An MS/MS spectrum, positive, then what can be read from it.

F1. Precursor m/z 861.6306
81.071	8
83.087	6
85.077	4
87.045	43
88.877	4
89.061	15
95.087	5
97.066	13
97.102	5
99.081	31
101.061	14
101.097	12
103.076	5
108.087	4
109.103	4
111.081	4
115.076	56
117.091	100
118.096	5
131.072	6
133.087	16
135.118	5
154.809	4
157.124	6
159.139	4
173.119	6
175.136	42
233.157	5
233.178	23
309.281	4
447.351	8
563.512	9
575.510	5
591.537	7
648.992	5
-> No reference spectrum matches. No confident formula. Fragments with one fitting formula: 117.091 C6H13O2+, 115.076 C6H11O2+, 101.097 C6H13O+, 99.081 C6H11O+, 87.045 C4H7O2+. Retention 404 s.

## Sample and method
Listed for the study as a whole: Homo sapiens, environmental samples
Mass spectrometer: Orbitrap (Q-Exactive)
Study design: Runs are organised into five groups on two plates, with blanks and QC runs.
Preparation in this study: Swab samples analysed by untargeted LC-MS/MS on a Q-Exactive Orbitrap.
Material: swab
